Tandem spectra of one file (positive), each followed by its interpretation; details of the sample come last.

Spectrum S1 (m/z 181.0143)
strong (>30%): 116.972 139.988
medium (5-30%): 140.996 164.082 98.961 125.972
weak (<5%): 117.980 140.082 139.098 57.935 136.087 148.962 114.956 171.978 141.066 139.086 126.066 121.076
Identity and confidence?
Likely nickel adduct ion: NiC6H9N3+. (p = 0.54). tR 346 s.

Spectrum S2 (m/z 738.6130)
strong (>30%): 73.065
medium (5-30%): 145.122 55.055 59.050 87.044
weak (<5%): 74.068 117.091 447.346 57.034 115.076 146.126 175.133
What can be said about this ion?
Fragments with one fitting formula: 87.044 C4H7O2+, 73.065 C4H9O+, 59.050 C3H7O+, 55.055 C4H7+. Candidate ion formulas, none certain: C44H85NO5P+ 0.11. tR 349 s.

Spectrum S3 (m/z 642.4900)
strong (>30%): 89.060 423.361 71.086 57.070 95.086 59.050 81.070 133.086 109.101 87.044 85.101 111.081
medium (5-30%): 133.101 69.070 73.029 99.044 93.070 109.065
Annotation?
Fragments with one fitting formula: 133.101 C10H13+, 111.081 C7H11O+, 109.101 C8H13+, 95.086 C7H11+, 93.070 C7H9+, 89.060 C4H9O2+, 87.044 C4H7O2+, 85.101 C6H13+, 81.070 C6H9+, 73.029 C3H5O2+, 71.086 C5H11+, 69.070 C5H9+, 59.050 C3H7O+, 57.070 C4H9+. Candidate ion formulas, none certain: C36H68NO8+ 0.08. tR 346 s.

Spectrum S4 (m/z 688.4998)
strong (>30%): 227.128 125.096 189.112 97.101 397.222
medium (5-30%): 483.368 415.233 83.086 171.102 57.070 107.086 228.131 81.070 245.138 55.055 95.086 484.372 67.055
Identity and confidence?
Best ion formula, uncertain: C37H70NO10+. tR 332 s.
Assigned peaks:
  m/z 55.055 C4H7+
  m/z 57.070 C4H9+
  m/z 67.055 C5H7+
  m/z 81.070 C6H9+
  m/z 83.086 C6H11+
  m/z 95.086 C7H11+
  m/z 97.101 C7H13+
  m/z 107.086 C8H11+
  m/z 125.096 C8H13O+
  m/z 171.102 C9H15O3+
  m/z 189.112 C9H17O4+
  m/z 227.128 C12H19O4+
  m/z 245.138 C12H21O5+
  m/z 415.233 C21H35O8+
  m/z 483.368 C28H51O6+

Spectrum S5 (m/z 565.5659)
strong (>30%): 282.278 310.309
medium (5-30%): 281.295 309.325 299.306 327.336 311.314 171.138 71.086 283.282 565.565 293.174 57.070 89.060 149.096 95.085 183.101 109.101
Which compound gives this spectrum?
[M+H]+ of C36H72N2O2; probably N-[2-(hexadecanoylamino)ethyl]octadecanamide, CCCCCCCCCCCCCCCCCC(=O)NCCNC(=O)CCCCCCCCCCCCCCC or a near isomer. (p = 0.71). tR 348 s.
Assigned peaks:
  m/z 57.070 C4H9+
  m/z 71.086 C5H11+
  m/z 95.085 C7H11+
  m/z 109.101 C8H13+
  m/z 149.096 C10H13O+
  m/z 171.138 C10H19O2+
  m/z 281.295 C18H37N2+
  m/z 282.278 C18H36NO+
  m/z 299.306 C18H39N2O+
  m/z 309.325 C20H41N2+
  m/z 310.309 C20H40NO+
  m/z 327.336 C20H43N2O+
  m/z 565.565 C36H73N2O2+ (precursor)
Candidates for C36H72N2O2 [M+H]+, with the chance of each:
  N-[2-(hexadecanoylamino)ethyl]octadecanamide, CCCCCCCCCCCCCCCCCC(=O)NCCNC(=O)CCCCCCCCCCCCCCC: 71%
  none of these: 29%

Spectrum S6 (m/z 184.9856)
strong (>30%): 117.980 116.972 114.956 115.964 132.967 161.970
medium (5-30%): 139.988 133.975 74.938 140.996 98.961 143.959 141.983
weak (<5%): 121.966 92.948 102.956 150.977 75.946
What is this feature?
Likely inorganic or metal-containing ion. (p = 0.80). tR 338 s.

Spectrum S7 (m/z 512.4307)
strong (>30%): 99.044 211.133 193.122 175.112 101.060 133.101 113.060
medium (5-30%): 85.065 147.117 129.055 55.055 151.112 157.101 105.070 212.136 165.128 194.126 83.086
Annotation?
Ion C30H58NO5+, likely [M+NH4]+ of C30H54O5; structure open. (p = 0.77). tR 354 s.
Assigned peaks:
  m/z 55.055 C4H7+
  m/z 83.086 C6H11+
  m/z 85.065 C5H9O+
  m/z 99.044 C5H7O2+
  m/z 101.060 C5H9O2+
  m/z 105.070 C8H9+
  m/z 113.060 C6H9O2+
  m/z 129.055 C6H9O3+
  m/z 133.101 C10H13+
  m/z 147.117 C11H15+
  m/z 151.112 C10H15O+
  m/z 157.101 C12H13+
  m/z 165.128 C11H17O+
  m/z 175.112 C12H15O+
  m/z 193.122 C12H17O2+
  m/z 211.133 C12H19O3+

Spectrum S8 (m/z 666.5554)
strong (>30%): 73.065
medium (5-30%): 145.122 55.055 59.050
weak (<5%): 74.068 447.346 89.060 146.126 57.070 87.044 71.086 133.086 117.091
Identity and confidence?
Fragments with one fitting formula: 73.065 C4H9O+, 59.050 C3H7O+, 55.055 C4H7+. tR 332 s.

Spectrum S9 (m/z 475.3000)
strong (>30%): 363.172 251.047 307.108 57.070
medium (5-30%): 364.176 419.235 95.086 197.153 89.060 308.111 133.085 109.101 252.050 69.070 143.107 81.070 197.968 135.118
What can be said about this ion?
[M+H]+ of C28H43O4P; best candidate, uncertain: bis(2,4-ditert-butylphenyl) hydrogen phosphate, CC(C)(C)c1ccc(OP(=O)(O)Oc2ccc(C(C)(C)C)cc2C(C)(C)C)c(C(C)(C)C)c1. (p = 0.55). tR 346 s.
Assigned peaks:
  m/z 57.070 C4H9+
  m/z 69.070 C5H9+
  m/z 81.070 C6H9+
  m/z 95.086 C7H11+
  m/z 109.101 C8H13+
  m/z 135.118 C10H15+
  m/z 251.047 C12H12O4P+
  m/z 307.108 C16H20O4P+
  m/z 363.172 C20H28O4P+
  m/z 419.235 C24H36O4P+
Candidates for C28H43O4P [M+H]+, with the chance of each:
  bis(2,4-ditert-butylphenyl) hydrogen phosphate, CC(C)(C)c1ccc(OP(=O)(O)Oc2ccc(C(C)(C)C)cc2C(C)(C)C)c(C(C)(C)C)c1: 55%
  none of these: 45%

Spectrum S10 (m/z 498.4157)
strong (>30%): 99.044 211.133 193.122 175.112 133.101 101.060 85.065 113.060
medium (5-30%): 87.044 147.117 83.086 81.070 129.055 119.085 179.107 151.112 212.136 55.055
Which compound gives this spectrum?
Best ion formula, uncertain: C29H56NO5+. This ion alone may not settle the call. (p = 0.70). tR 347 s.
Assigned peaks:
  m/z 55.055 C4H7+
  m/z 81.070 C6H9+
  m/z 83.086 C6H11+
  m/z 85.065 C5H9O+
  m/z 87.044 C4H7O2+
  m/z 99.044 C5H7O2+
  m/z 101.060 C5H9O2+
  m/z 113.060 C6H9O2+
  m/z 119.085 C9H11+
  m/z 129.055 C6H9O3+
  m/z 133.101 C10H13+
  m/z 147.117 C11H15+
  m/z 151.112 C10H15O+
  m/z 175.112 C12H15O+
  m/z 179.107 C11H15O2+
  m/z 193.122 C12H17O2+
  m/z 211.133 C12H19O3+

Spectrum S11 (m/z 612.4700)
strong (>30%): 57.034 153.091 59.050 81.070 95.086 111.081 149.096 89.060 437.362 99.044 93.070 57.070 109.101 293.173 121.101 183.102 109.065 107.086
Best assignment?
Fragments with one fitting formula: 121.101 C9H13+, 109.101 C8H13+, 107.086 C8H11+, 95.086 C7H11+, 93.070 C7H9+, 89.060 C4H9O2+, 81.070 C6H9+, 59.050 C3H7O+, 57.070 C4H9+, 57.034 C3H5O+. tR 347 s.

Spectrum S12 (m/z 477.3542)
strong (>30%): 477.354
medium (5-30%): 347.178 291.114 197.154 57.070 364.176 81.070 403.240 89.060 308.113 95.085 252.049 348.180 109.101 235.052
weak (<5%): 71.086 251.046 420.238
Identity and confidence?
Best ion formula, uncertain: C27H50NaO5+. This scan alone may not settle the call. tR 341 s.

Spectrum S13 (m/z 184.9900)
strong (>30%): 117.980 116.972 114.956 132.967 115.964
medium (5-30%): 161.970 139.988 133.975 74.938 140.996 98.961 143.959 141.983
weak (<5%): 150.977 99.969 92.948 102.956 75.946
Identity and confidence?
Likely inorganic or metal-containing ion. (p = 0.80). tR 349 s.

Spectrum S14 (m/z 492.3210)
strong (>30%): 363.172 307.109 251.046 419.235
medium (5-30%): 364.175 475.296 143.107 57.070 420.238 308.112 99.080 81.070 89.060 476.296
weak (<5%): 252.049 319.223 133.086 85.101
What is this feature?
[M+NH4]+ of C28H43O4P; best candidate, uncertain: bis(2,4-ditert-butylphenyl) hydrogen phosphate, CC(C)(C)c1ccc(OP(=O)(O)Oc2ccc(C(C)(C)C)cc2C(C)(C)C)c(C(C)(C)C)c1. (p = 0.63). tR 336 s.
Assigned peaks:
  m/z 57.070 C4H9+
  m/z 81.070 C6H9+
  m/z 99.080 C6H11O+
  m/z 251.046 C12H12O4P+
  m/z 307.109 C16H20O4P+
  m/z 363.172 C20H28O4P+
  m/z 419.235 C24H36O4P+
  m/z 475.296 C28H44O4P+
Candidates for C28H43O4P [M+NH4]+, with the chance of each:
  bis(2,4-ditert-butylphenyl) hydrogen phosphate, CC(C)(C)c1ccc(OP(=O)(O)Oc2ccc(C(C)(C)C)cc2C(C)(C)C)c(C(C)(C)C)c1: 63%
  bis(2,6-ditert-butylphenyl) hydrogen phosphate, CC(C)(C)c1cccc(C(C)(C)C)c1OP(=O)(O)Oc1c(C(C)(C)C)cccc1C(C)(C)C: 4%
  bis(3,5-ditert-butylphenyl) hydrogen phosphate, CC(C)(C)c1cc(OP(=O)(O)Oc2cc(C(C)(C)C)cc(C(C)(C)C)c2)cc(C(C)(C)C)c1: 3%
  none of these: 30%

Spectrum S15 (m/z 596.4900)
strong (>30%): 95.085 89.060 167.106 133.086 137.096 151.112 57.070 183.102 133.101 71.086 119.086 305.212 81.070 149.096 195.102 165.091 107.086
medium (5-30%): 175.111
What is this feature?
Ion C35H66NO6+, likely [M+NH4]+ of C35H62O6; structure open. This scan alone may not settle the call. (p = 0.80). tR 351 s.
Assigned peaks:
  m/z 57.070 C4H9+
  m/z 71.086 C5H11+
  m/z 81.070 C6H9+
  m/z 95.085 C7H11+
  m/z 107.086 C8H11+
  m/z 119.086 C9H11+
  m/z 133.101 C10H13+
  m/z 137.096 C9H13O+
  m/z 149.096 C10H13O+
  m/z 151.112 C10H15O+
  m/z 165.091 C10H13O2+
  m/z 167.106 C10H15O2+
  m/z 175.111 C12H15O+
  m/z 183.102 C10H15O3+
  m/z 195.102 C11H15O3+
  m/z 305.212 C19H29O3+

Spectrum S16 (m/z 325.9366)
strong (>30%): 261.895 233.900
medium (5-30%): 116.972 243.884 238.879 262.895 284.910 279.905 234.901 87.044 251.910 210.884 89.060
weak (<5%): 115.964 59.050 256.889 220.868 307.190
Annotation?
Likely inorganic or metal-containing ion. (p = 0.80). tR 353 s.

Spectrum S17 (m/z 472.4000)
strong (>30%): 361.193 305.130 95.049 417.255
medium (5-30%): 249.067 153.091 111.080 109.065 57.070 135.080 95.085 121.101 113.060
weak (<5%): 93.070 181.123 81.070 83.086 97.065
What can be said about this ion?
Best ion formula, uncertain: C27H54NO5+. Much of the strong signal is not assigned to this ion. tR 339 s.

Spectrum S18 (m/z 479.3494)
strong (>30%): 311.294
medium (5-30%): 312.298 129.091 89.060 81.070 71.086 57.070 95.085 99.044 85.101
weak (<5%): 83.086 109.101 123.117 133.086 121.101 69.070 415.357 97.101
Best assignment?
Ion C30H48NaO3+, likely [M+Na]+ of C30H48O3; structure open. This scan alone may not settle the call. (p = 0.88). tR 336 s.
Assigned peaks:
  m/z 57.070 C4H9+
  m/z 71.086 C5H11+
  m/z 81.070 C6H9+
  m/z 83.086 C6H11+
  m/z 85.101 C6H13+
  m/z 95.085 C7H11+
  m/z 99.044 C5H7O2+
  m/z 109.101 C8H13+
  m/z 121.101 C9H13+
  m/z 123.117 C9H15+
  m/z 129.091 C7H13O2+
  m/z 311.294 C20H39O2+
Candidates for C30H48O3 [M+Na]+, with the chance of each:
  Testosterone undecanoate, CCCCCCCCCCC(=O)OC1CCC2C3CCC4=CC(=O)CCC4(C)C3CCC12C: 34%
  Nandrolone laurate, CCCCCCCCCCCC(=O)OC1CCC2C3CCC4=CC(=O)CCC4C3CCC12C: 18%
  CC(=CCC(=O)C1=C(C)C(=O)C(C)=C(C)C1=O)CCCC(C)CCCC(C)CCCC(C)C: 6%
  CC(C)CCCC(C)C1CCC2C3CCC4CC5(CCC4(C)C3CCC12C)CC(=O)OC5=O: 3%
  none of these: 39%

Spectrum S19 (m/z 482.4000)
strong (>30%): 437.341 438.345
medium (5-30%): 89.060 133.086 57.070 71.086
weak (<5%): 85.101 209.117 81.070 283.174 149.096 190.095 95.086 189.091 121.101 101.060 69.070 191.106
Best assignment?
Best ion formula, uncertain: C32H52NO2+. This ion alone may not settle the call. (p = 0.61). tR 333 s.
Assigned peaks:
  m/z 57.070 C4H9+
  m/z 71.086 C5H11+
  m/z 81.070 C6H9+
  m/z 85.101 C6H13+
  m/z 437.341 C30H45O2+

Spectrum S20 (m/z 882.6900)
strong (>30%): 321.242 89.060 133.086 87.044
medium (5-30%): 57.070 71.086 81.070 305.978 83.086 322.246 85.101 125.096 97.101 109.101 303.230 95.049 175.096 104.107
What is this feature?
Fragments with one fitting formula: 109.101 C8H13+, 104.107 C5H14NO+, 97.101 C7H13+, 89.060 C4H9O2+, 87.044 C4H7O2+, 85.101 C6H13+, 83.086 C6H11+, 81.070 C6H9+, 71.086 C5H11+, 57.070 C4H9+. tR 337 s.

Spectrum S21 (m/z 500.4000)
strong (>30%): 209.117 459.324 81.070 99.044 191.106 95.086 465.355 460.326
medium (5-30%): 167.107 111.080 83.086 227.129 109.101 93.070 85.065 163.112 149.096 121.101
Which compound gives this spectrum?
Fragments with one fitting formula: 121.101 C9H13+, 109.101 C8H13+, 95.086 C7H11+, 93.070 C7H9+, 83.086 C6H11+, 81.070 C6H9+. tR 335 s.

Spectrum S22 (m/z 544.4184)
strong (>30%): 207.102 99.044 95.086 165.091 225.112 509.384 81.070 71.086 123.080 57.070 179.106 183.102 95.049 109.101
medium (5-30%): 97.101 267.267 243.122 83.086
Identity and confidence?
Ion C30H58NO7+, likely [M+NH4]+ of C30H54O7; structure open. (p = 0.84). tR 336 s.
Assigned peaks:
  m/z 57.070 C4H9+
  m/z 71.086 C5H11+
  m/z 81.070 C6H9+
  m/z 83.086 C6H11+
  m/z 95.049 C6H7O+
  m/z 95.086 C7H11+
  m/z 97.101 C7H13+
  m/z 99.044 C5H7O2+
  m/z 109.101 C8H13+
  m/z 123.080 C8H11O+
  m/z 165.091 C10H13O2+
  m/z 179.106 C11H15O2+
  m/z 183.102 C10H15O3+
  m/z 207.102 C12H15O3+
  m/z 225.112 C12H17O4+
  m/z 243.122 C12H19O5+
  m/z 267.267 C18H35O+
  m/z 509.384 C30H53O6+

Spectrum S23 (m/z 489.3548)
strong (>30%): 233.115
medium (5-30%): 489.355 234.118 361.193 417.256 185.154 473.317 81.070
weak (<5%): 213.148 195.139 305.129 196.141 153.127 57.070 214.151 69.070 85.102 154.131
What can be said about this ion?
Ion C28H50NaO5+, likely [M+Na]+ of C28H50O5; structure open. (p = 0.87). tR 341 s.
Assigned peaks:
  m/z 81.070 C6H9+
  m/z 185.154 C11H21O2+
  m/z 195.139 C12H19O2+
  m/z 213.148 C12H21O3+
  m/z 233.115 C12H18NaO3+
  m/z 489.355 C28H50NaO5+ (precursor)

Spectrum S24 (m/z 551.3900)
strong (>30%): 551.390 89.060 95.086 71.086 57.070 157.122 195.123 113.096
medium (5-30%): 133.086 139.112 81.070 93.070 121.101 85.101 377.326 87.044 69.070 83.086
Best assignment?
Best ion formula, uncertain: C30H56NaO7+. This ion alone may not settle the call. (p = 0.57). tR 337 s.
Assigned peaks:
  m/z 57.070 C4H9+
  m/z 69.070 C5H9+
  m/z 71.086 C5H11+
  m/z 81.070 C6H9+
  m/z 83.086 C6H11+
  m/z 85.101 C6H13+
  m/z 87.044 C4H7O2+
  m/z 93.070 C7H9+
  m/z 95.086 C7H11+
  m/z 113.096 C7H13O+
  m/z 121.101 C9H13+
  m/z 139.112 C9H15O+
  m/z 157.122 C9H17O2+
  m/z 195.123 C8H19O5+
  m/z 377.326 C21H45O5+
  m/z 551.390 C30H56NaO7+ (precursor)

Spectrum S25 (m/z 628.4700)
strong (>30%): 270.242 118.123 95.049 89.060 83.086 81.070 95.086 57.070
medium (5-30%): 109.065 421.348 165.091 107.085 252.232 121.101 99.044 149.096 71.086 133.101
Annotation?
Fragments with one fitting formula: 133.101 C10H13+, 121.101 C9H13+, 118.123 C6H16NO+, 107.085 C8H11+, 95.086 C7H11+, 89.060 C4H9O2+, 83.086 C6H11+, 81.070 C6H9+, 71.086 C5H11+, 57.070 C4H9+. tR 339 s.

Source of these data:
Species: Homo sapiens
Instrument: Q Exactive
Time: day 3
Method: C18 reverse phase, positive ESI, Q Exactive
Extract: ethanol-water (9:1)
Material: oral cavity swab
Tags: SEED, untargeted metabolomics, fecal
Repository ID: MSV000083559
